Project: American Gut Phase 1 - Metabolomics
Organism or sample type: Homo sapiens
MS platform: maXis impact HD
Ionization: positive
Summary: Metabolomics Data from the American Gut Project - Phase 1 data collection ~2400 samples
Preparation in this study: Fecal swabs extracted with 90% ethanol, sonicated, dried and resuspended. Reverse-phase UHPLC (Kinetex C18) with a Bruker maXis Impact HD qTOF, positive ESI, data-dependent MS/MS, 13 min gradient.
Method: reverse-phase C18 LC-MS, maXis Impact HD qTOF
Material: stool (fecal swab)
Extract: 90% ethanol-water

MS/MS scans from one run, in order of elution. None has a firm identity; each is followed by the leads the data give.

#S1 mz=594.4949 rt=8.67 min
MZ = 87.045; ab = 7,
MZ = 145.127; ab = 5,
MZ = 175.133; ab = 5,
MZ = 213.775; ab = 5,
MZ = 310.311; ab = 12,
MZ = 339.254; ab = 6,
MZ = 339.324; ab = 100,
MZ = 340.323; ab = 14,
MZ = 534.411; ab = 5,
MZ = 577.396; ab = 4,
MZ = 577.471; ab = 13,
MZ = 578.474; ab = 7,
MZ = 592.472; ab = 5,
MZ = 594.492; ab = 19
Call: Best ion formula, uncertain: C32H68NO8+. Another ion of the same compound would help confirm this. Some main peaks are unassigned, so the spectrum may be mixed.

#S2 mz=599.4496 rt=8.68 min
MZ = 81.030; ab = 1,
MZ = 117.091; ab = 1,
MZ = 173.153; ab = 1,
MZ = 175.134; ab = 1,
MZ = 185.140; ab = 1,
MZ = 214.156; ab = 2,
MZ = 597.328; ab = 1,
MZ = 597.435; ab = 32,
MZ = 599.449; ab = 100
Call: Best ion formula, uncertain: C32H64NaO8+. Another ion of the same compound would help confirm this.

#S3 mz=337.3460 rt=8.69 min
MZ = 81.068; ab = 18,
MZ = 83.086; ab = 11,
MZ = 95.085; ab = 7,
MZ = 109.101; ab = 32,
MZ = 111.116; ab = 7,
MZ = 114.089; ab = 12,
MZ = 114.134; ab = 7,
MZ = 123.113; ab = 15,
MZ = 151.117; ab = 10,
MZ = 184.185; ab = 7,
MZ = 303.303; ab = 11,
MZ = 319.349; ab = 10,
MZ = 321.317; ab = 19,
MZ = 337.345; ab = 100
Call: Best ion formula, uncertain: C23H45O+. A better scan would help confirm this.

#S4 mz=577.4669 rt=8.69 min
MZ = 87.044; ab = 11; ion = C4H7O2+,
MZ = 117.091; ab = 17; ion = C6H13O2+,
MZ = 171.140; ab = 10,
MZ = 199.169; ab = 100; ion = C12H23O2+,
MZ = 200.175; ab = 12,
MZ = 227.201; ab = 92; ion = C14H27O2+,
MZ = 283.260; ab = 10,
MZ = 311.299; ab = 11,
MZ = 339.326; ab = 100; ion = C22H43O2+,
MZ = 340.329; ab = 26,
MZ = 341.345; ab = 10,
MZ = 559.476; ab = 10,
MZ = 574.396; ab = 10,
MZ = 575.385; ab = 17
Call: Ion C32H65O8+, likely [M+H]+ of C32H64O8; structure open. Confidence 0.71.
Chance of each structure for C32H64O8 [M+H]+: 30% CCCCCCCCCCCC(=O)OCCOCCOCCOCCOCCOCCOCCCCCCCC; 20% CCCCCCCCCCOCCOCCOCCOCCOCCOCCOC(=O)CCCCCCCCC; 50% not listed

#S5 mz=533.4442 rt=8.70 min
MZ = 108.085; ab = 5,
MZ = 183.174; ab = 6; ion = C12H23O+,
MZ = 227.194; ab = 10,
MZ = 228.207; ab = 5,
MZ = 244.160; ab = 7,
MZ = 282.280; ab = 8,
MZ = 301.203; ab = 5,
MZ = 331.180; ab = 5,
MZ = 339.324; ab = 100; ion = C22H43O2+ (C8H18O5 lost),
MZ = 340.327; ab = 16,
MZ = 341.324; ab = 7,
MZ = 473.335; ab = 5,
MZ = 531.345; ab = 13,
MZ = 531.400; ab = 8
Call: Best ion formula, uncertain: C30H61O7+. A better scan would help confirm this. Confidence 0.73.
Chance of each structure for C30H60O7 [M+H]+: 14% CCCCCCCCCCCCCCCCCCCC(=O)OCCOCCOCCOCCOCCO (in silico); 86% not listed

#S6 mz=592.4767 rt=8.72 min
MZ = 117.091; ab = 10; ion = C6H13O2+,
MZ = 171.137; ab = 9; ion = C10H19O2+,
MZ = 175.131; ab = 4,
MZ = 199.168; ab = 100,
MZ = 200.174; ab = 3,
MZ = 227.199; ab = 91; ion = C14H27O2+,
MZ = 228.208; ab = 11,
MZ = 233.173; ab = 4,
MZ = 255.230; ab = 15; ion = C16H31O2+,
MZ = 283.264; ab = 3,
MZ = 310.308; ab = 12; ion = C20H40NO+,
MZ = 311.292; ab = 10; ion = C20H39O2+,
MZ = 339.323; ab = 4,
MZ = 592.479; ab = 49; ion = C32H66NO8+ (precursor)
Call: Best ion formula, uncertain: C32H66NO8+. Another ion of the same compound would help confirm this. Confidence 0.78.

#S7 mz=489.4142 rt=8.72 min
MZ = 89.060; ab = 7,
MZ = 116.063; ab = 7,
MZ = 123.080; ab = 6; ion = C8H11O+,
MZ = 133.087; ab = 5,
MZ = 197.191; ab = 8,
MZ = 227.202; ab = 8,
MZ = 291.308; ab = 8,
MZ = 311.296; ab = 14; ion = C20H39O2+ (C8H18O4 lost),
MZ = 339.324; ab = 100; ion = C22H43O2+ (C6H14O4 lost),
MZ = 340.327; ab = 26,
MZ = 487.238; ab = 5,
MZ = 487.311; ab = 11,
MZ = 487.350; ab = 20,
MZ = 487.429; ab = 6
Call: Best ion formula, uncertain: C28H57O6+. Confidence 0.64.
Chance of each structure for C28H56O6 [M+H]+: 14% CCCCCCCCC=CCCCCCCCCOCCOCCOCCOCCOCCO; 4% CCCCCCCCOCCOCCOCCOCCCC(=O)OCCCCCCCC(C)C; 82% not listed

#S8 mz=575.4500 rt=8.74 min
MZ = 171.136; ab = 84,
MZ = 172.140; ab = 11,
MZ = 175.133; ab = 5; ion = C9H19O3+,
MZ = 199.165; ab = 9,
MZ = 227.199; ab = 42; ion = C14H27O2+,
MZ = 228.207; ab = 7,
MZ = 234.192; ab = 4,
MZ = 255.231; ab = 100; ion = C16H31O2+,
MZ = 256.236; ab = 6,
MZ = 257.238; ab = 3,
MZ = 309.282; ab = 4,
MZ = 311.297; ab = 4,
MZ = 572.420; ab = 3,
MZ = 573.366; ab = 3
Call: Best ion formula, uncertain: C32H63O8+. A better scan would help confirm this. Confidence 0.79.

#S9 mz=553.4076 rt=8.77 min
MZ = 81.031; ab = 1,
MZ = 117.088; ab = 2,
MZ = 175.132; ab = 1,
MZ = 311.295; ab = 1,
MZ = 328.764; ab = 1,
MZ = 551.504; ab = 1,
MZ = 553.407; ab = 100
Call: Best ion formula, uncertain: C30H58NaO7+. Another ion of the same compound would help confirm this.

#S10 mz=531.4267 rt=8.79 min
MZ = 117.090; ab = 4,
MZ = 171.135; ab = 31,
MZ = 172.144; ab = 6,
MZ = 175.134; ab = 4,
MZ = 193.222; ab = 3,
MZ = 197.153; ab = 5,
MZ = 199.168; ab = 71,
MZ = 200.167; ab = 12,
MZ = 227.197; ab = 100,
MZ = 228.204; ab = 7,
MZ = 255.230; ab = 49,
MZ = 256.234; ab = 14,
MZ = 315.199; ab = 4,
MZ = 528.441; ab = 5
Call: Ion formula C30H59O7+; adduct and structure open. A better scan would help confirm this. Some main peaks are unassigned, so the spectrum may be mixed.

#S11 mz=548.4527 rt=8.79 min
MZ = 101.103; ab = 15,
MZ = 117.091; ab = 58; ion = C6H13O2+,
MZ = 171.135; ab = 24,
MZ = 175.126; ab = 45,
MZ = 199.168; ab = 64; ion = C12H23O2+,
MZ = 200.169; ab = 14,
MZ = 227.199; ab = 100; ion = C14H27O2+,
MZ = 233.175; ab = 18; ion = C12H25O4+,
MZ = 255.230; ab = 50; ion = C16H31O2+,
MZ = 257.250; ab = 12,
MZ = 282.282; ab = 11,
MZ = 317.842; ab = 12,
MZ = 546.380; ab = 12,
MZ = 548.454; ab = 17; ion = C30H62NO7+ (precursor)
Call: Best ion formula, uncertain: C30H62NO7+. Confidence 0.71.

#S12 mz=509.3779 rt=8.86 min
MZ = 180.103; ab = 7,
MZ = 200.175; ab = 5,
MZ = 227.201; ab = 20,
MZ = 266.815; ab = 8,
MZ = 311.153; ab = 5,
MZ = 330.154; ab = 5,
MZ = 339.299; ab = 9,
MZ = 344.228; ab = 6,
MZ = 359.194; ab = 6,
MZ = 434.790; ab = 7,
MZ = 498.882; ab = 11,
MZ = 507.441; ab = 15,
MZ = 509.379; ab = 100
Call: Best ion formula, uncertain: C28H54NaO6+. Another ion of the same compound would help confirm this.

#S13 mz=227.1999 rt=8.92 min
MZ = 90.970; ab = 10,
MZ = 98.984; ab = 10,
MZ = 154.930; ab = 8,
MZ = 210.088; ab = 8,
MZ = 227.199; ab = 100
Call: Best ion formula, uncertain: C14H27O2+.

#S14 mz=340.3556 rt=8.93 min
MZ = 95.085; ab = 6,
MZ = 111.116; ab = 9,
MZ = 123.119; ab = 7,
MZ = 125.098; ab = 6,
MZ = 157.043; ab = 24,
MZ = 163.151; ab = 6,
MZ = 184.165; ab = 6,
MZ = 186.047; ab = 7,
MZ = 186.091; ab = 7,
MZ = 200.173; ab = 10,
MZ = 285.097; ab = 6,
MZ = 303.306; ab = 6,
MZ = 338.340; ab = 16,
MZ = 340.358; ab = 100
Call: Best ion formula, uncertain: C22H46NO+. A better scan would help confirm this.

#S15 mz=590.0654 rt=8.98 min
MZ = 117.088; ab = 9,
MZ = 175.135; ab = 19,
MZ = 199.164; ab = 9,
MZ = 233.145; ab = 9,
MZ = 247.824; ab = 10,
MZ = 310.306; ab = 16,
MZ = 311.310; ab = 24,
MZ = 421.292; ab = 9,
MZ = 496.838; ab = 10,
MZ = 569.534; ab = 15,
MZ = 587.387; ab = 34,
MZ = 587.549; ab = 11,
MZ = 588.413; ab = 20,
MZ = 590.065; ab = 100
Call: Likely inorganic or metal-containing ion. A better scan would help confirm this. Confidence 0.69.
